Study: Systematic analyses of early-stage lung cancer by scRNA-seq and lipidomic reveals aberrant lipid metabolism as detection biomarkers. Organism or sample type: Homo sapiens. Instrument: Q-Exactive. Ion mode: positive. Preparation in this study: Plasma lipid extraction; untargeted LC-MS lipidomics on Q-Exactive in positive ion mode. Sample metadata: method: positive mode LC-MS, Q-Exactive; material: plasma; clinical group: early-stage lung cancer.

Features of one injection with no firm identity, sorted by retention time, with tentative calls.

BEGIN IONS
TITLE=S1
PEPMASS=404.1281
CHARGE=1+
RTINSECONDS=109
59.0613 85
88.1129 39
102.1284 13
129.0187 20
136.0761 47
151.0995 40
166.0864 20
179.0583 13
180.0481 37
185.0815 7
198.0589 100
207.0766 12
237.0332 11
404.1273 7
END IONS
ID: Likely formula C19H21N3O5S ([M+H]+, ion C19H22N3O5S+). (p = 0.70).
Assigned peaks: 59.0613 C2H7N2+; 88.1129 C5H14N+; 129.0187 C5H5O4+; 136.0761 C8H10NO+; 151.0995 C9H13NO+•; 166.0864 C9H12NO2+; 179.0583 C9H9NO3+•; 180.0481 C9H10NOS+; 185.0815 C9H13O4+; 198.0589 C9H12NO2S+; 207.0766 C10H11N2O3+ loss of C9H11NO2S; 404.1273 C19H22N3O5S+ (precursor)

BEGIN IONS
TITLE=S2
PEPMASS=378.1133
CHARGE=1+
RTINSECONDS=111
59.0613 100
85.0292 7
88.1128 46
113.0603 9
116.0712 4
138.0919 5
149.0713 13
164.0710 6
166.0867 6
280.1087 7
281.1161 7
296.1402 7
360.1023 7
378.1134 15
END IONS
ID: Tentatively COc1ccc2nc(S(=O)(=O)Cc3ncc(CO)c(OC)c3C)[nH]c2c1 or a related isomer (C17H19N3O5S, [M+H]+). (p = 0.50).
Assigned peaks: 59.0613 C2H7N2+; 85.0292 C4H5O2+; 88.1128 C5H14N+; 113.0603 C6H9O2+; 116.0712 C5H10NO2+; 138.0919 C8H12NO+; 149.0713 C8H9N2O+; 164.0710 C9H10NO2+; 166.0867 C9H12NO2+; 280.1087 C16H14N3O2+ loss of CH6O3S; 281.1161 C13H17N2O5+ loss of C4H3NS; 296.1402 C17H18N3O2+ loss of H2O3S; 360.1023 C17H18N3O4S+ loss of H2O; 378.1134 C17H20N3O5S+ (precursor)
Chance of each structure for C17H19N3O5S [M+H]+: 12% COc1ccc2nc(S(=O)(=O)Cc3ncc(CO)c(OC)c3C)[nH]c2c1; 88% something else

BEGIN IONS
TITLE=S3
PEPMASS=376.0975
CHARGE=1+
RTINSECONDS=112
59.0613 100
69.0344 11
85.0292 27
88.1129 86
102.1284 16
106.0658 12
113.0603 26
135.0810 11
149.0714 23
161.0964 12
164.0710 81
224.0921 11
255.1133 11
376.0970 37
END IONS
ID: By mass alone: 106.0658 C7H8N+, 102.1284 C6H16N+, 88.1129 C5H14N+, 85.0292 C4H5O2+, 69.0344 C4H5O+, 59.0613 C2H7N2+. Tentative formulas, best first: C17H18N3O5S+ (97% of fragment height). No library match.

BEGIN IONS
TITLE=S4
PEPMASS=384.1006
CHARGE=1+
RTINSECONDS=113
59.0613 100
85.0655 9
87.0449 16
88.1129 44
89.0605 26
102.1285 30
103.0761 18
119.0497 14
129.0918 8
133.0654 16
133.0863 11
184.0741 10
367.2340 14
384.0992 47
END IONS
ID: By mass alone: 102.1285 C6H16N+, 89.0605 C4H9O2+, 88.1129 C5H14N+, 87.0449 C4H7O2+, 59.0613 C2H7N2+. Possible markers: 89.0605 (polyethylene glycol unit). Tentative formulas, best first: C19H18N3O4S+ (92% of fragment height). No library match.

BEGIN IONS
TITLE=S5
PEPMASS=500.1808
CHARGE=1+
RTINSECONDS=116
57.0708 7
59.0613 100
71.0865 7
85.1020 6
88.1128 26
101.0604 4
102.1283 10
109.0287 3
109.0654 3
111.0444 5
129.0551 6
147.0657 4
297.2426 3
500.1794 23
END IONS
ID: By mass alone: 102.1283 C6H16N+, 88.1128 C5H14N+, 85.1020 C6H13+, 71.0865 C5H11+, 59.0613 C2H7N2+, 57.0708 C4H9+. No confident formula. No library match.

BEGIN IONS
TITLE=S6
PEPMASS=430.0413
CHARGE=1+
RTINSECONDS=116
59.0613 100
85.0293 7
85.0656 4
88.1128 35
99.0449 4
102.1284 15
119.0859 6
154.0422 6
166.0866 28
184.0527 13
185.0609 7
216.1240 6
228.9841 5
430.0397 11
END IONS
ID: By mass alone: 119.0859 C9H11+, 102.1284 C6H16N+, 88.1128 C5H14N+, 85.0293 C4H5O2+, 59.0613 C2H7N2+. No confident formula. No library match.

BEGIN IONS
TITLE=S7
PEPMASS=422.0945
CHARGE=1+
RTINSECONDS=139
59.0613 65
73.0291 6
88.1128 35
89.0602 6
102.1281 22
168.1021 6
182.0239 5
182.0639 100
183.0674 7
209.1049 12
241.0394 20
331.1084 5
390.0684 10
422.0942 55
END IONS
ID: Precursor loses CH4O to 390.0684. By mass alone: 102.1281 C6H16N+, 89.0602 C4H9O2+, 88.1128 C5H14N+, 73.0291 C3H5O2+, 59.0613 C2H7N2+. Tentative formulas, best first: C19H21ClN3O4S+ (94% of fragment height). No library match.

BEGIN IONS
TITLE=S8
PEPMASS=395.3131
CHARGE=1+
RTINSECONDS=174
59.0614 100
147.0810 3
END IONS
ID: Tentative composition C19H43N2O6+. This ion alone may not settle the call. (p = 0.89).
Assigned peaks: 59.0614 C2H7N2+

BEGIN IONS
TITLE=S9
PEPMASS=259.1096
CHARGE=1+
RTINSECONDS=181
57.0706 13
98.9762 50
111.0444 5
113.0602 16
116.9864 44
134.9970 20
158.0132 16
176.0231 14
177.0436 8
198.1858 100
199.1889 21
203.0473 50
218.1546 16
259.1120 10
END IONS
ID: Tentative composition C12H20O4P+. Much of the strong signal is not assigned to this ion.

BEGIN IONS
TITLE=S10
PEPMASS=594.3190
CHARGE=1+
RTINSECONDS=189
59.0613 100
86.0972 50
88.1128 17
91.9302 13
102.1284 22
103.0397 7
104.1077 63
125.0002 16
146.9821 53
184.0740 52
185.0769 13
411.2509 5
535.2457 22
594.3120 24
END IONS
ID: Tentative composition C29H50NNaO8P+. Class: Glycerophospholipids. (p = 0.84).
Assigned peaks: 86.0972 C5H12N+; 88.1128 C5H14N+; 102.1284 C6H16N+; 103.0397 C4H7O3+; 104.1077 C5H14NO+; 146.9821 C2H5NaO4P+; 535.2457 C26H41NaO8P+ loss of C3H9N

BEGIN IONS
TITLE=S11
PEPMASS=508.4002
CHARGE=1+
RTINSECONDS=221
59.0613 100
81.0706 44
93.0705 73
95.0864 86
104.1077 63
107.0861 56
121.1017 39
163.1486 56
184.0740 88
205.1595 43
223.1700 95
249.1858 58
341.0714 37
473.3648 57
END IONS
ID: Precursor loses H2O + NH3 to 473.3648. By mass alone: 163.1486 C12H19+, 121.1017 C9H13+, 107.0861 C8H11+, 104.1077 C5H14NO+, 95.0864 C7H11+, 93.0705 C7H9+, 81.0706 C6H9+, 59.0613 C2H7N2+. Possible markers: 104.1077 (choline). No confident formula. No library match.

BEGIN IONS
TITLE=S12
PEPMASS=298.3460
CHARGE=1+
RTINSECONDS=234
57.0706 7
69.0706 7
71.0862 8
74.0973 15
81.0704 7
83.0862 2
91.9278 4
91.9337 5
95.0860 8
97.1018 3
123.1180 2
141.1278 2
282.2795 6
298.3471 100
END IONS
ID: Tentative composition C20H44N+.

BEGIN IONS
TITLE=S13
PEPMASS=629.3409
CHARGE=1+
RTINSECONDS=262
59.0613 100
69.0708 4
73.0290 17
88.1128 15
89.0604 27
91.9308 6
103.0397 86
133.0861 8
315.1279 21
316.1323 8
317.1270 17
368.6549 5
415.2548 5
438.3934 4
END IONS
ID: By mass alone: 103.0397 C4H7O3+, 89.0604 C4H9O2+, 88.1128 C5H14N+, 73.0290 C3H5O2+, 59.0613 C2H7N2+. Possible markers: 89.0604 (polyethylene glycol unit). No confident formula. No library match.

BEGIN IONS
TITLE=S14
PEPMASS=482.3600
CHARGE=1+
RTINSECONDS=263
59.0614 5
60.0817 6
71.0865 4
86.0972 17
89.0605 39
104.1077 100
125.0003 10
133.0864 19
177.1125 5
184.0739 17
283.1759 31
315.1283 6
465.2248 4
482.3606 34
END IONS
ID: Tentatively the lipid LPC O-16:0 (C24H52NO6P, [M+H]+). (p = 0.67).
Assigned peaks: 60.0817 C3H10N+; 71.0865 C5H11+; 86.0972 C5H12N+; 104.1077 C5H14NO+; 125.0003 C2H6O4P+; 184.0739 C5H15NO4P+; 482.3606 C24H53NO6P+ (precursor)

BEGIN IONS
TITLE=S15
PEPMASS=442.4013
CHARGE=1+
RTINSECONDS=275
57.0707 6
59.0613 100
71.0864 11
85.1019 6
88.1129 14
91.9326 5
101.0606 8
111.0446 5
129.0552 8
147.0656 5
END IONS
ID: By mass alone: 88.1129 C5H14N+, 85.1019 C6H13+, 71.0864 C5H11+, 59.0613 C2H7N2+, 57.0707 C4H9+. Tentative formulas, best first: C25H52N3O3+ (86% of fragment height). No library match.

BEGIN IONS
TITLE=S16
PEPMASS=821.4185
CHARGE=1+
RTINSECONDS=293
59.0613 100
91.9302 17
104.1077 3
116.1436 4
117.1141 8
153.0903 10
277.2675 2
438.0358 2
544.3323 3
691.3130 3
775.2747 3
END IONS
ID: By mass alone: 117.1141 C4H13N4+, 59.0613 C2H7N2+. No confident formula. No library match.

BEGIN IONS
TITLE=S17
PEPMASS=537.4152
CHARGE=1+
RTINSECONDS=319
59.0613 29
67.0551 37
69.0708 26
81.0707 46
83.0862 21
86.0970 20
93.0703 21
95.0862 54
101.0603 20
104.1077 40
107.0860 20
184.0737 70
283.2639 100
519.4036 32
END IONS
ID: By mass alone: 107.0860 C8H11+, 104.1077 C5H14NO+, 95.0862 C7H11+, 93.0703 C7H9+, 86.0970 C5H12N+, 83.0862 C6H11+, 81.0707 C6H9+, 69.0708 C5H9+, 67.0551 C5H7+, 59.0613 C2H7N2+. Possible markers: 104.1077 (choline). No confident formula. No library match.

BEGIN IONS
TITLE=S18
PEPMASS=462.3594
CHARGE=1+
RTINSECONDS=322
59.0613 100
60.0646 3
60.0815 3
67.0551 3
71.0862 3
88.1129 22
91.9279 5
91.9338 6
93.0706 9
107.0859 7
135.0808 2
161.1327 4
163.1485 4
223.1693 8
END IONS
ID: By mass alone: 107.0859 C8H11+, 93.0706 C7H9+, 88.1129 C5H14N+, 59.0613 C2H7N2+. No confident formula. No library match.

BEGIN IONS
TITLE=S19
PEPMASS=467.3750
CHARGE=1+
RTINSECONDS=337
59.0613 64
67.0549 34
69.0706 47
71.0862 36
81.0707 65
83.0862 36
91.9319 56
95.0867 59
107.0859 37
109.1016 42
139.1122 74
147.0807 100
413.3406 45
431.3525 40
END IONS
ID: Tentative composition C28H51O5+. A better scan would help confirm this. (p = 0.85).
Assigned peaks: 67.0549 C5H7+; 69.0706 C5H9+; 71.0862 C5H11+; 81.0707 C6H9+; 83.0862 C6H11+; 95.0867 C7H11+; 107.0859 C8H11+; 109.1016 C8H13+; 139.1122 C9H15O+; 147.0807 C10H11O+; 431.3525 C28H47O3+ loss of 2 H2O

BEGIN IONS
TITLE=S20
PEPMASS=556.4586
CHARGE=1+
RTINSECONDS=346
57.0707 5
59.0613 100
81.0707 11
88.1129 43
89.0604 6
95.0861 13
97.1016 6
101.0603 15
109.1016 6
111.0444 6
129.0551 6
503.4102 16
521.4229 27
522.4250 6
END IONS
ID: Precursor loses H2O + NH3 to 521.4229. By mass alone: 109.1016 C8H13+, 97.1016 C7H13+, 95.0861 C7H11+, 89.0604 C4H9O2+, 88.1129 C5H14N+, 81.0707 C6H9+, 59.0613 C2H7N2+, 57.0707 C4H9+. No confident formula. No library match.

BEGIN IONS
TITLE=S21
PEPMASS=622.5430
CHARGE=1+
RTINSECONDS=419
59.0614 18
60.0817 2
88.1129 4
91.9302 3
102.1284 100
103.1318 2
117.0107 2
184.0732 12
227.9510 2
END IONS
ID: By mass alone: 102.1284 C6H16N+, 59.0614 C2H7N2+. No confident formula. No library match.

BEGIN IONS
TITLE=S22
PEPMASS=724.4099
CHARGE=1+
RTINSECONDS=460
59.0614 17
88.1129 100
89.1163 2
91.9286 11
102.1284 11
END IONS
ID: By mass alone: 102.1284 C6H16N+, 88.1129 C5H14N+, 59.0614 C2H7N2+. No confident formula. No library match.

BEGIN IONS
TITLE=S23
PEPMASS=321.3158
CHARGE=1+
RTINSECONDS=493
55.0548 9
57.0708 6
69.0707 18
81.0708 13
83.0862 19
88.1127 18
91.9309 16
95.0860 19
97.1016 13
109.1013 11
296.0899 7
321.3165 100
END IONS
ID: The ion is C22H41O+. (p = 0.93).
Assigned peaks: 55.0548 C4H7+; 57.0708 C4H9+; 69.0707 C5H9+; 81.0708 C6H9+; 83.0862 C6H11+; 95.0860 C7H11+; 97.1016 C7H13+; 109.1013 C8H13+; 321.3165 C22H41O+ (precursor)

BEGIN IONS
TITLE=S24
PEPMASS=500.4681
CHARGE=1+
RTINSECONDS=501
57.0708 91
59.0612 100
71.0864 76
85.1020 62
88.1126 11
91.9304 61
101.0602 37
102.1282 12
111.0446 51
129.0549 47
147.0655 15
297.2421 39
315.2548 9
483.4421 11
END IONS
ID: Likely formula C30H58O4 ([M+NH4]+, ion C30H62NO4+). (p = 0.91).
Assigned peaks: 57.0708 C4H9+; 71.0864 C5H11+; 85.1020 C6H13+; 101.0602 C5H9O2+; 111.0446 C6H7O2+; 129.0549 C6H9O3+; 147.0655 C6H11O4+; 315.2548 C18H35O4+ loss of C12H27N; 483.4421 C30H59O4+ loss of NH3
Chance of each structure for C30H58O4 [M+NH4]+: 13% bis(10-methylundecyl) hexanedioate, CC(C)CCCCCCCCCOC(=O)CCCCC(=O)OCCCCCCCCCC(C)C; 10% didodecyl hexanedioate, CCCCCCCCCCCCOC(=O)CCCCC(=O)OCCCCCCCCCCCC; 4% bis(2-butyloctyl) hexanedioate, CCCCCCC(CCCC)COC(=O)CCCCC(=O)OCC(CCCC)CCCCCC; 3% bis(2-ethyldecyl) hexanedioate, CCCCCCCCC(CC)COC(=O)CCCCC(=O)OCC(CC)CCCCCCCC; 70% something else

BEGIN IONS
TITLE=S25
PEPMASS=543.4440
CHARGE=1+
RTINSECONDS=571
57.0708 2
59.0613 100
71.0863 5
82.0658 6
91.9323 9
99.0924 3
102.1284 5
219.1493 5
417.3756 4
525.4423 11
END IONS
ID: By mass alone: 82.0658 C5H8N+, 59.0613 C2H7N2+. No confident formula. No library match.

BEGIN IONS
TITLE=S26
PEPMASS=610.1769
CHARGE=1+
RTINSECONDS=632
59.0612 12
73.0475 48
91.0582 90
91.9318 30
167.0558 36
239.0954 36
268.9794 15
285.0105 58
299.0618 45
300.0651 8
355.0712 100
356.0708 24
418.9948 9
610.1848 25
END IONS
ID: Likely siloxane background ion. (p = 0.95)

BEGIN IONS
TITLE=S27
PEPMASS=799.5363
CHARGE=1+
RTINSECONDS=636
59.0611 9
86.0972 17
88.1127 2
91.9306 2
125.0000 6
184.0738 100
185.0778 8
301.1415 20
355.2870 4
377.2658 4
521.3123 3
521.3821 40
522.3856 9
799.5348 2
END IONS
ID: By mass alone: 86.0972 C5H12N+, 59.0611 C2H7N2+. No confident formula. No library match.

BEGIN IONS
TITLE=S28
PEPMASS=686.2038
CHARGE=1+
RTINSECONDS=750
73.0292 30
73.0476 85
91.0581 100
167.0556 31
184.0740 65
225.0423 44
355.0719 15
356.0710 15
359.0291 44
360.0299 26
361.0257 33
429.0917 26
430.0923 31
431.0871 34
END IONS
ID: Likely siloxane background ion. (p = 0.95)

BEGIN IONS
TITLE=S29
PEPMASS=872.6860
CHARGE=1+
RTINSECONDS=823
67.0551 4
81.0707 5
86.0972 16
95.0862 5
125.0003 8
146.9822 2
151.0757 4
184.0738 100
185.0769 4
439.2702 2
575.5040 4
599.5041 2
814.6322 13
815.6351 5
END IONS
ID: By mass alone: 95.0862 C7H11+, 86.0972 C5H12N+. No confident formula. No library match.
